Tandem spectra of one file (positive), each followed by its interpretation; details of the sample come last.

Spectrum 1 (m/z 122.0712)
54.0342 ... 694 "C3H4N+ loss of C3H4N2" / 68.0495 ... 314 "C4H6N+ loss of C2H2N2" / 81.0447 ... 1606 "C4H5N2+ loss of C2H3N" / 82.0525 ... 718 / 94.0651 ... 1639 / 95.0603 ... 1326 "C5H7N2+ loss of HCN" / 105.0447 ... 250 "C6H5N2+ loss of NH3" / 105.0699 ... 745 / 107.0731 ... 239 / 122.0712 ... 10000 "C6H8N3+ (precursor)"
Annotation: The ion is C6H8N3+. Observed at 334 s.

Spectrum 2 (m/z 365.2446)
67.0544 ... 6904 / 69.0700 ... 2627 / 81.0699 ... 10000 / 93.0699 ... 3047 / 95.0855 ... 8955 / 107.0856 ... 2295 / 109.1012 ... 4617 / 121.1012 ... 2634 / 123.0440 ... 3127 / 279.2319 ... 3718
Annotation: Ranked ion formulas (unconfirmed): C18H38O5P+ 0.54; C23H34NaO2+ 0.10. Top candidate: [M+H]+ of C18H37O5P. Assuming C18H38O5P+: main product ions: 279.2319 C18H31O2+, 123.0440 C7H7O2+, 121.1012 C9H13+, 109.1012 C8H13+, 107.0856 C8H11+, 95.0855 C7H11+, 93.0699 C7H9+, 81.0699 C6H9+, 69.0700 C5H9+, 67.0544 C5H7+. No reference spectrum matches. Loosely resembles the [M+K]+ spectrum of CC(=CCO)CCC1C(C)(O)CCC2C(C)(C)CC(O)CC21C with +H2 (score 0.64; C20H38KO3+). Observed at 177 s.

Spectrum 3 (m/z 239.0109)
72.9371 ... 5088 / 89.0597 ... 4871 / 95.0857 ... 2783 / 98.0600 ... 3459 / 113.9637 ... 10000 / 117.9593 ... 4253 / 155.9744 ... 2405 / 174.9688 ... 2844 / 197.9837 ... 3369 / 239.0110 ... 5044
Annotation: Likely iron adduct ion: FeC8H11N2O3+. Observed at 375 s.

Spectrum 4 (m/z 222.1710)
56.0498 ... 4934 "C3H6N+ loss of C8H14N4" / 59.0607 ... 3567 "C2H7N2+ loss of C9H13N3" / 70.0652 ... 5381 "C4H8N+ loss of C7H12N4" / 97.0760 ... 3799 "C5H9N2+ loss of C6H11N3" / 111.0919 ... 4570 "C6H11N2+ loss of C5H9N3" / 112.0868 ... 5293 "C5H10N3+ loss of C6H10N2" / 138.1021 ... 4368 "C7H12N3+ loss of C4H8N2" / 162.0547 ... 10000 / 179.1290 ... 4141 "C9H15N4+ loss of C2H5N" / 222.1716 ... 5791 "C11H20N5+ (precursor)"
Annotation: Likely formula C11H19N5 ([M+H]+, ion C11H20N5+). Observed at 281 s.

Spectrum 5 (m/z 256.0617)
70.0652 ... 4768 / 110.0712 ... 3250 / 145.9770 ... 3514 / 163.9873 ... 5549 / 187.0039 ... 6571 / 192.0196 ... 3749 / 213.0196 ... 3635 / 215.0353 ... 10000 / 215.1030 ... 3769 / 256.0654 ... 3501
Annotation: Likely iron adduct ion: FeC8H16N4O2+. Observed at 308 s.

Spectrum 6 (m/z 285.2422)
55.0546 ... 7153 "C4H7+" / 67.0543 ... 6562 "C5H7+" / 69.0700 ... 10000 "C5H9+" / 81.0699 ... 9521 "C6H9+" / 83.0855 ... 6270 "C6H11+" / 95.0855 ... 9087 "C7H11+ loss of C10H22O3" / 97.1012 ... 5352 "C7H13+ loss of C10H20O3" / 121.1011 ... 4539 "C9H13+ loss of C8H20O3" / 217.1951 ... 5317 "C16H25+ loss of CH8O3" / 235.2056 ... 4597 "C16H27O+ loss of CH6O2"
Annotation: The ion is C17H33O3+. Observed at 168 s.

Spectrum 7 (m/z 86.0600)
53.0026 ... 389 / 55.0182 ... 366 "C3H3O+ loss of CH5N" / 56.0497 ... 305 "C3H6N+ loss of CH2O" / 57.0576 ... 480 / 58.0654 ... 1677 "C3H8N+ loss of CO" / 68.0495 ... 428 "C4H6N+ loss of H2O" / 69.0336 ... 739 "C4H5O+ loss of NH3" / 69.0700 ... 2926 / 71.0731 ... 346 / 86.0600 ... 10000 "C4H8NO+ (precursor)"
Annotation: Likely formula C4H7NO ([M+H]+, ion C4H8NO+). Observed at 298 s.

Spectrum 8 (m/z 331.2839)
55.0546 ... 7100 "C4H7+" / 57.0702 ... 4263 "C4H9+" / 67.0543 ... 5693 "C5H7+" / 69.0700 ... 10000 "C5H9+" / 81.0699 ... 9399 "C6H9+" / 83.0855 ... 7676 "C6H11+" / 95.0855 ... 8638 "C7H11+" / 97.1012 ... 6284 "C7H13+" / 109.1012 ... 4895 "C8H13+" / 263.2370 ... 5977 "C18H31O+ loss of CH8O3"
Annotation: [M+H]+ of C19H38O4; a weak lead is methyl 10,18-dihydroxyoctadecanoate, COC(=O)CCCCCCCCC(O)CCCCCCCCO or something close to it. Observed at 174 s.
Possible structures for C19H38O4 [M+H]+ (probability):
- methyl 9,18-dihydroxyoctadecanoate, COC(=O)CCCCCCCC(O)CCCCCCCCCO: 18%
- methyl 10,18-dihydroxyoctadecanoate, COC(=O)CCCCCCCCC(O)CCCCCCCCO: 16%
- methyl 9,10-dihydroxyoctadecanoate, CCCCCCCCC(O)C(O)CCCCCCCC(=O)OC: 4%
- something else: 62%

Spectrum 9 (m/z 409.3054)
67.0544 ... 1776 "C5H7+" / 69.0700 ... 1875 "C5H9+" / 81.0699 ... 2433 "C6H9+" / 84.0445 ... 1698 "C4H6NO+" / 90.0550 ... 2913 "C3H8NO2+" / 95.0855 ... 2384 "C7H11+" / 112.9998 ... 10000 / 130.0500 ... 2391 "C5H8NO3+" / 169.0260 ... 7583 / 292.2636 ... 1520 "C19H34NO+ loss of C4H7NO3"
Annotation: Likely formula C23H40N2O4 ([M+H]+, ion C23H41N2O4+). Likely class: Carboxylic acids and derivatives. A better scan would help confirm this. Observed at 188 s.
Possible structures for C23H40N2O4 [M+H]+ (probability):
- CCCCCC=CCC=CCCCCCCCC(=O)NCC(=O)NC(C)C(=O)O (in silico): 10%
- something else: 90%

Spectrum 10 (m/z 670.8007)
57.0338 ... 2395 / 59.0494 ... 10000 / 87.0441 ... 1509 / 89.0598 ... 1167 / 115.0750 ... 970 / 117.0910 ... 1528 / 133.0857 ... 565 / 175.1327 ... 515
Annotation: Small ions: 133.0857 C6H13O3+, 117.0910 C6H13O2+, 115.0750 C6H11O2+, 89.0598 C4H9O2+, 87.0441 C4H7O2+, 59.0494 C3H7O+, 57.0338 C3H5O+. Formula: undetermined. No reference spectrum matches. Observed at 209 s.

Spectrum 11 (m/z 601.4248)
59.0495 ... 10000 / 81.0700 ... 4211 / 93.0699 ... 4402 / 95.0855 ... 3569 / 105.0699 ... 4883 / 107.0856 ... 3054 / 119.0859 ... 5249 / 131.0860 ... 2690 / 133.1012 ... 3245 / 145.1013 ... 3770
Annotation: Small ions: 145.1013 C11H13+, 133.1012 C10H13+, 131.0860 C10H11+, 119.0859 C9H11+, 107.0856 C8H11+, 105.0699 C8H9+, 95.0855 C7H11+, 93.0699 C7H9+, 81.0700 C6H9+, 59.0495 C3H7O+. Formula: undetermined. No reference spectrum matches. Observed at 211 s.

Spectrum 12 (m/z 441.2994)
69.0699 ... 4470 "C5H9+" / 81.0699 ... 10000 "C6H9+" / 95.0855 ... 3867 "C7H11+" / 177.0546 ... 3508 "C10H9O3+" / 181.0494 ... 2385 "C9H9O4+" / 195.0652 ... 2140 "C10H11O4+" / 199.0601 ... 2041 / 237.1120 ... 3308 "C13H17O4+" / 249.1120 ... 3369 "C14H17O4+ loss of C14H24" / 441.2979 ... 8198 "C28H41O4+ (precursor)"
Annotation: Likely formula C28H40O4 ([M+H]+, ion C28H41O4+). Observed at 181 s.
Possible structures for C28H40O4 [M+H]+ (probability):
- CC(C)=CCCC(C)=CCC1(CC=C(C)C)C(=O)C(CC=C(C)C)=C(O)C(C(=O)O)=C1C: 5%
- CC(=O)C1=C(O)C2(CC=C(C)C)CC(CC=C(C)C)C(C)(C)C(CC=C(C)C)(C1=O)C2=O: 4%
- CC(C)=CCC(=O)C1=C(O)C2(C)CC(CC=C(C)C)C(C)(C)C(CC=C(C)C)(C1=O)C2=O: 4%
- CC(=O)c1c(O)cc(OCC=C(C)CCC=C(C)C)c(CC=C(C)CCC=C(C)C)c1O: 3%
- something else: 84%

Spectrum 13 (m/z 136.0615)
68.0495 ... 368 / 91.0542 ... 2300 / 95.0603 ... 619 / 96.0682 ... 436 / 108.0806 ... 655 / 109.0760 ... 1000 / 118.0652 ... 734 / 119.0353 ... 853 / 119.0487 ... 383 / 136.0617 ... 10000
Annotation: The ion is C5H6N5+. A better scan would help confirm this. Observed at 337 s.

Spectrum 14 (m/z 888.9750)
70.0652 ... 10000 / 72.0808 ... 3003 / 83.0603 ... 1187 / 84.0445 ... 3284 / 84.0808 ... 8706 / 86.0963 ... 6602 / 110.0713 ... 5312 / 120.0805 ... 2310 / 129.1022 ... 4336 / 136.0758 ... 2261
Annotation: Small ions: 136.0758 C8H10NO+, 129.1022 C6H13N2O+, 120.0805 C8H10N+, 110.0713 C5H8N3+, 86.0963 C5H12N+, 84.0808 C5H10N+, 84.0445 C4H6NO+, 83.0603 C4H7N2+, 72.0808 C4H10N+, 70.0652 C4H8N+. Formula: undetermined. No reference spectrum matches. Observed at 365 s.

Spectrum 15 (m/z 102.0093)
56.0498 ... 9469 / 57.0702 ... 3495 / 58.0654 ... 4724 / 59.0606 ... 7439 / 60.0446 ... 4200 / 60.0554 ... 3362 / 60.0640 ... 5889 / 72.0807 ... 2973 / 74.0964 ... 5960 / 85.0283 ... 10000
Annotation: Formula: undetermined. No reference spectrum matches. Observed at 336 s.

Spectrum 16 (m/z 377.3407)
55.0545 ... 141 / 57.0702 ... 3840 "C4H9+" / 69.0700 ... 302 "C5H9+" / 71.0856 ... 2092 "C5H11+" / 81.0699 ... 143 / 85.1011 ... 1119 "C6H13+" / 111.0441 ... 1476 "C6H7O2+" / 124.0518 ... 711 "C7H8O2+•" / 125.0555 ... 160 / 377.3414 ... 10000 "C25H45O2+ (precursor)"
Annotation: [M+H]+ of C25H44O2; a weak lead is 5-Nonadecylresorcinol, CCCCCCCCCCCCCCCCCCCc1cc(O)cc(O)c1 or something close to it. Likely class: Phenols. Observed at 222 s.
Possible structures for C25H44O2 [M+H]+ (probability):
- 5-Nonadecylresorcinol, CCCCCCCCCCCCCCCCCCCc1cc(O)cc(O)c1: 59%
- something else: 41%

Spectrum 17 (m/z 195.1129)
70.0652 ... 7427 "C4H8N+ loss of C6H7NO2" / 98.0601 ... 3132 "C5H8NO+ loss of C5H7NO" / 109.9587 ... 3662 / 125.0709 ... 2113 "C6H9N2O+ loss of C4H6O" / 131.0016 ... 1401 / 145.0284 ... 1508 / 149.0121 ... 1370 / 166.9846 ... 1168 / 177.0545 ... 1991 / 195.1123 ... 10000 "C10H15N2O2+ (precursor)"
Annotation: Likely formula C10H14N2O2 ([M+H]+, ion C10H15N2O2+). Observed at 440 s.
Possible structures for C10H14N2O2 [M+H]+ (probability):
- O=C1C2CCCN2C(=O)C2CCCN12: 37%
- something else: 63%

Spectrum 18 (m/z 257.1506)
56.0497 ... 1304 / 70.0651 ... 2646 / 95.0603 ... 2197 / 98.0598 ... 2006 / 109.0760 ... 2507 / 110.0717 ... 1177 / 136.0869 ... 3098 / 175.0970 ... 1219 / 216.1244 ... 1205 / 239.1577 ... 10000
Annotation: Small ions: 136.0869 C7H10N3+, 110.0717 C5H8N3+, 109.0760 C6H9N2+, 98.0598 C5H8NO+, 95.0603 C5H7N2+, 70.0651 C4H8N+, 56.0497 C3H6N+. Formula: undetermined. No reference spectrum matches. Observed at 322 s.

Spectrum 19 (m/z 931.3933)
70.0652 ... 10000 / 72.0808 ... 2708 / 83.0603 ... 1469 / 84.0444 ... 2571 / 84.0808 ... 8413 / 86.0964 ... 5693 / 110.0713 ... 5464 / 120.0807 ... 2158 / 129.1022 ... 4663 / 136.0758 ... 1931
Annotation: Small ions: 136.0758 C8H10NO+, 129.1022 C6H13N2O+, 120.0807 C8H10N+, 110.0713 C5H8N3+, 86.0964 C5H12N+, 84.0808 C5H10N+, 84.0444 C4H6NO+, 83.0603 C4H7N2+, 72.0808 C4H10N+, 70.0652 C4H8N+. Formula: undetermined. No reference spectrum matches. Observed at 366 s.

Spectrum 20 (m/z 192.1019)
105.0699 ... 2190 "C8H9+ loss of C3H5NO2" / 105.9538 ... 2389 / 110.0713 ... 1815 / 120.0808 ... 4424 "C8H10N+ loss of C3H4O2" / 123.9644 ... 7749 / 146.0601 ... 5244 "C9H8NO+ loss of C2H6O" / 146.0964 ... 10000 "C10H12N+ loss of CH2O2" / 146.9803 ... 4360 / 151.0978 ... 1729 / 192.1018 ... 2365 "C11H14NO2+ (precursor)"
Annotation: The ion is C11H14NO2+. A better scan would help confirm this. Observed at 226 s.

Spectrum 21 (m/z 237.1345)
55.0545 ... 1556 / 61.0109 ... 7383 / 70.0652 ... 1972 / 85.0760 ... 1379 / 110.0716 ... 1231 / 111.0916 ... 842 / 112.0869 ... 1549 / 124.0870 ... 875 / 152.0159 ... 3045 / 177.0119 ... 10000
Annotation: Tentative composition C11H17N4O2+. This ion alone may not settle the call. Observed at 326 s.

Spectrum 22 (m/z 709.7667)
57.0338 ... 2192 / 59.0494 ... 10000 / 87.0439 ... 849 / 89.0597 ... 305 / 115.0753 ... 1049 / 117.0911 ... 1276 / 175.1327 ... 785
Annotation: Small ions: 117.0911 C6H13O2+, 115.0753 C6H11O2+, 87.0439 C4H7O2+, 59.0494 C3H7O+, 57.0338 C3H5O+. Formula: undetermined. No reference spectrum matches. Observed at 290 s.

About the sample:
Organism or sample type: Mus musculus
Acquired on: Q Exactive
Treatment: Trypanosoma cruzi infection
Method: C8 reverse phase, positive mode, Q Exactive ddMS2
Material: small intestine contents
Time: 12 days post infection
Study: Mice GIMap Small-Intestine Positive
